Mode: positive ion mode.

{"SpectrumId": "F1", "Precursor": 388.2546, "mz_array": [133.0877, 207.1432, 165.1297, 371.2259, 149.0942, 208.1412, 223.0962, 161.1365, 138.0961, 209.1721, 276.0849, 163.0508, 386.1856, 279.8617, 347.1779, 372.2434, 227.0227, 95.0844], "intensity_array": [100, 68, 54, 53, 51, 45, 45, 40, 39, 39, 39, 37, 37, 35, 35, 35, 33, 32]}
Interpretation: Neutral losses: NH3 to 371.2259. RT 154 s.

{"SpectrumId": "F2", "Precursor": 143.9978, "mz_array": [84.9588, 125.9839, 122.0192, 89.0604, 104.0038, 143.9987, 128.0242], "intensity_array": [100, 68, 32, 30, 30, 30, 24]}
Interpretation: Reads as inorganic or metal-containing ion. This scan alone may not settle the call. Estimated probability 0.68. RT 70 s.

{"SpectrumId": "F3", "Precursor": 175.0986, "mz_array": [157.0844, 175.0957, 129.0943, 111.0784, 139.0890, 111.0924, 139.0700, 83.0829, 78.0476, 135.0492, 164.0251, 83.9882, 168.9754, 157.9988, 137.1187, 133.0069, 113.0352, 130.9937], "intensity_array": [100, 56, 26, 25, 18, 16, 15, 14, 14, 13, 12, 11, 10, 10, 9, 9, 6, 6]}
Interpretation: Likely formula C8H14O4 ([M+H]+, ion C8H15O4+). RT 168 s.

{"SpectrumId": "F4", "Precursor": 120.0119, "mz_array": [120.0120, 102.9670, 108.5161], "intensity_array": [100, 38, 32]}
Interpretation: Tentative composition C3H6NO2S+. This scan alone may not settle the call. RT 102 s.

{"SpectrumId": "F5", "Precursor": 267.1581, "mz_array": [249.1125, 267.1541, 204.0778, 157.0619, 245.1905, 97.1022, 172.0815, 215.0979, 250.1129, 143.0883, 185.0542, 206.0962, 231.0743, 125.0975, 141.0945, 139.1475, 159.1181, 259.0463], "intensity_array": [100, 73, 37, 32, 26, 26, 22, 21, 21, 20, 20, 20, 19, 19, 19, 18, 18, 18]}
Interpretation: By mass alone: 139.1475 C10H19+, 97.1022 C7H13+. RT 167 s.

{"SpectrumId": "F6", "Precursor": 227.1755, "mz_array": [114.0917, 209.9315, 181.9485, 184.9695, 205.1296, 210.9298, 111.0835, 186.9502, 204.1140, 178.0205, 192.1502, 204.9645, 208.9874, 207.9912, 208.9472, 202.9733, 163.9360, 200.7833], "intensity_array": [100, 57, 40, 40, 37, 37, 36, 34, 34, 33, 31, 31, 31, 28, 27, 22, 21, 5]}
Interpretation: Tentative composition C12H23N2O2+. This scan alone may not settle the call. Much of the strong signal is not assigned to this ion. RT 89 s.

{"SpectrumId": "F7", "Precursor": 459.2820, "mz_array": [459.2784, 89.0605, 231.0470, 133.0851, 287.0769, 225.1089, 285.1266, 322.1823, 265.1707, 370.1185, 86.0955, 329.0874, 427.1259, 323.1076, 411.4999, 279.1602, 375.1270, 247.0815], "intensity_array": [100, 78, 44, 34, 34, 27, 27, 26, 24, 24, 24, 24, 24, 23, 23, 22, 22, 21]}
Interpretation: By mass alone: 89.0605 C4H9O2+, 86.0955 C5H12N+. RT 166 s.

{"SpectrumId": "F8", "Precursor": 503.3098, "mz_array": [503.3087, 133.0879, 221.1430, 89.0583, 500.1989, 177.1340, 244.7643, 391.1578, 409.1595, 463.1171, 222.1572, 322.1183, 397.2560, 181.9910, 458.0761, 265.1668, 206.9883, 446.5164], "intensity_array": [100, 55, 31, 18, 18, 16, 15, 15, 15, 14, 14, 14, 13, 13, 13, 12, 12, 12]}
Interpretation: The ion is C22H47O12+. This scan alone may not settle the call. Much of the strong signal is not assigned to this ion. RT 172 s.

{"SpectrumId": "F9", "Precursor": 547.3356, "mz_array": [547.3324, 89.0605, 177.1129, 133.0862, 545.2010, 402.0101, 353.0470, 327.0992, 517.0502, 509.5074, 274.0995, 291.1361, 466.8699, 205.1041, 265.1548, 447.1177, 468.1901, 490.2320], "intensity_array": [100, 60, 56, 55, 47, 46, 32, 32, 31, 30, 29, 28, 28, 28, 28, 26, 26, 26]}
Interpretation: [M+H]+ of C24H50O13, probably dodecaethylene glycol, OCCOCCOCCOCCOCCOCCOCCOCCOCCOCCOCCOCCO. Much of the strong signal is not assigned to this ion. RT 178 s.

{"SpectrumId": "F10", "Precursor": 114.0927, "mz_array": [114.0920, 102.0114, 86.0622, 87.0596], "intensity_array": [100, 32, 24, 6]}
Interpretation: Tentative composition C6H12NO+. RT 135 s.

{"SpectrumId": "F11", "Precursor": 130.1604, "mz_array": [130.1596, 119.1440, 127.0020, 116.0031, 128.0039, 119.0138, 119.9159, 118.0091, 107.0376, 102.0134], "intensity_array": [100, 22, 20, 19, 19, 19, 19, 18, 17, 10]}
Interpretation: Tentative composition C8H20N+. Much of the strong signal is not assigned to this ion. RT 129 s.

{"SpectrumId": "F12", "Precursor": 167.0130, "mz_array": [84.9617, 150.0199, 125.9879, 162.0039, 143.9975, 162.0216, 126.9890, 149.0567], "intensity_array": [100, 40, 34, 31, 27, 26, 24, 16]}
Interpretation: Reads as inorganic or metal-containing ion. Estimated probability 0.80. RT 81 s.

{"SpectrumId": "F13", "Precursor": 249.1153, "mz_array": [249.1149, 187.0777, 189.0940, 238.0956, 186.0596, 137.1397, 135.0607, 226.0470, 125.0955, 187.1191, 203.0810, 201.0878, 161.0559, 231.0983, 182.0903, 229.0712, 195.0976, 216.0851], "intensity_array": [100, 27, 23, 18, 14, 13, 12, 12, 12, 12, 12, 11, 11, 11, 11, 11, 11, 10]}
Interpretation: Not annotated. RT 168 s.

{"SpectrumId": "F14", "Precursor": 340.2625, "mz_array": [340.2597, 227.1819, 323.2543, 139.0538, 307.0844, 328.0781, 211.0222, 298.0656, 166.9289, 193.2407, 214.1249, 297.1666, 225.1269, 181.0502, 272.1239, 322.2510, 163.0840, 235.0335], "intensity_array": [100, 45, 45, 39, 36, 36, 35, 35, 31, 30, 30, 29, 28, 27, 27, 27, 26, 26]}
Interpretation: Tentative composition C18H34N3O3+. This spectrum alone may not be enough to confirm it. Much of the strong signal is not assigned to this ion. RT 156 s.

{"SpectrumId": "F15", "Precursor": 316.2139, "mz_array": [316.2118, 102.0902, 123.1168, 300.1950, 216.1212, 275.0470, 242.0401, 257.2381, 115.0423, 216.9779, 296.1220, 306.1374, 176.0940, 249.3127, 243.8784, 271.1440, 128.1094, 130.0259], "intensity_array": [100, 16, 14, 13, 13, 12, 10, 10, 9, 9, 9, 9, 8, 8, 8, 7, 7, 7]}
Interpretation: Tentative composition C16H30NO5+. This scan alone may not settle the call. RT 124 s.

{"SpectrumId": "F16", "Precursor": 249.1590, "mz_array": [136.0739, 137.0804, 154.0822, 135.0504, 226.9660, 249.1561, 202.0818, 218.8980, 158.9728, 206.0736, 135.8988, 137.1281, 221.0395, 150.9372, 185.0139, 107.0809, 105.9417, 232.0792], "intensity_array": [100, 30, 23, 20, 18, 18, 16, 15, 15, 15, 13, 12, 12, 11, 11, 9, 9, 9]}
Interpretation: Tentative composition C12H22N2NaO2+. Another ion of the same compound would help confirm this. RT 71 s.

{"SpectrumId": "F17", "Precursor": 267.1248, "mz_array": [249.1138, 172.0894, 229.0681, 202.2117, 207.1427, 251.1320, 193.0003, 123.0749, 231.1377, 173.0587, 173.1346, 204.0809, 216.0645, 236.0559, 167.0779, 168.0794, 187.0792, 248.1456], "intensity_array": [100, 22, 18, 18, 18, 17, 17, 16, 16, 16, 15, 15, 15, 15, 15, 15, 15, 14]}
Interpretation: Tentative composition C14H19O5+. Much of the strong signal is not assigned to this ion. RT 171 s.

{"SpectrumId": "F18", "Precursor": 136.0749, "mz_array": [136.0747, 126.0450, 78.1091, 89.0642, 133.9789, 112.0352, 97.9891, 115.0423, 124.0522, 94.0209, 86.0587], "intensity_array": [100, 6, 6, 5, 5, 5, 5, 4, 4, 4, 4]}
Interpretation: Tentative composition C6H11NNaO+. Another ion of the same compound would help confirm this. RT 79 s.

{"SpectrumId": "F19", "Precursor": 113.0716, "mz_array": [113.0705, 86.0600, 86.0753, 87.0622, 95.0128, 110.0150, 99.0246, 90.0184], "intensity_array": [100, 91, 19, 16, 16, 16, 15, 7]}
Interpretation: The ion is C5H9N2O+. This scan alone may not settle the call. Estimated probability 0.96. RT 53 s.
Peak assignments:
86.0600: C4H8NO+
113.0705: C5H9N2O+ precursor
Candidates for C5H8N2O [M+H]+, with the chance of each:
morpholine-3-carbonitrile, N#CC1COCCN1 (0.13)
something else (0.87)

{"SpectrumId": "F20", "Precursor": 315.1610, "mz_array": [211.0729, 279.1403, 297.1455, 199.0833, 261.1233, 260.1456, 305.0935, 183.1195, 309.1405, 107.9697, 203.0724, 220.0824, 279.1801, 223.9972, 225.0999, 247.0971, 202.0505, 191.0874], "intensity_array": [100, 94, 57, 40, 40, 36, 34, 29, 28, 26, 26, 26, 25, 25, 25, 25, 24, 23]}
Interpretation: Likely formula C19H22O4 ([M+H]+, ion C19H23O4+). Much of the strong signal is not assigned to this ion. RT 171 s.

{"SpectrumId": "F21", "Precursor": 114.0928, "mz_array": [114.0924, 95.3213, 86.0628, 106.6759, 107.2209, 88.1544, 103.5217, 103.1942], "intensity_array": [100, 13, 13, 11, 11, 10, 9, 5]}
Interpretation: The ion is C6H12NO+. This scan alone may not settle the call. RT 132 s.

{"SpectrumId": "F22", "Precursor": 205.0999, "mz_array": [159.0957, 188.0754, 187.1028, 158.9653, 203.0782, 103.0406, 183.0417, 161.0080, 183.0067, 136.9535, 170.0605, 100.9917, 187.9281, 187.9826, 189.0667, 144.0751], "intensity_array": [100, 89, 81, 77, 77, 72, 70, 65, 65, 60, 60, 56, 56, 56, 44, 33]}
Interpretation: The ion is C11H13N2O2+. This scan alone may not settle the call. Much of the strong signal is not assigned to this ion. RT 55 s.

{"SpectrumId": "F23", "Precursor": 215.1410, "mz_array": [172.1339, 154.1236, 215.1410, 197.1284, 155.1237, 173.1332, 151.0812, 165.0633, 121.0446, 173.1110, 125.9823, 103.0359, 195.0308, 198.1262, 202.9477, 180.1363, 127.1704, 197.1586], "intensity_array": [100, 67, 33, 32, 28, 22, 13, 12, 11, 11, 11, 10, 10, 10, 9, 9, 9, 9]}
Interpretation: Likely formula C10H18N2O3 ([M+H]+, ion C10H19N2O3+). Estimated probability 0.90. RT 164 s.
Peak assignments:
154.1236: C9H16NO+
172.1339: C9H18NO2+
197.1284: C10H17N2O2+
215.1410: C10H19N2O3+ precursor
Candidates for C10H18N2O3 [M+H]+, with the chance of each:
Dethiobiotin, CC1NC(=O)NC1CCCCCC(=O)O (0.32)
something else (0.68)

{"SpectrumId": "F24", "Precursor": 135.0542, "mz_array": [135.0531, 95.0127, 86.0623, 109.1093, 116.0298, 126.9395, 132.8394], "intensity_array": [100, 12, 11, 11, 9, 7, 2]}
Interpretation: The ion is C5H8N2NaO+. Another ion of the same compound would help confirm this. RT 48 s.

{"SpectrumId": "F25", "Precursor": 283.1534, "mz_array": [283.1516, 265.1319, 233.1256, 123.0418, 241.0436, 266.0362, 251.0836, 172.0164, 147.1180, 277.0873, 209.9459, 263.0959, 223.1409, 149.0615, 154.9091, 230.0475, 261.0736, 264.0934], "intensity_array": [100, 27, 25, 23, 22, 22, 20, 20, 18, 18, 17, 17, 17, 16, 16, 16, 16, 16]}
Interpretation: Not annotated. RT 156 s.

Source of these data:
Source: Homo sapiens
Instrument: maXis
Study design: Skin molecules were sampled by swabbing the hands of volunteers and their mobile phones to test whether traces of a person can be detected on objects. Runs cover several hand samples per volunteer plus one phone sample.
Sample: material: mobile phone surface swab; method: C18 reverse phase, ESI positive, maXis; extract: ethanol-water (1:1)
Study: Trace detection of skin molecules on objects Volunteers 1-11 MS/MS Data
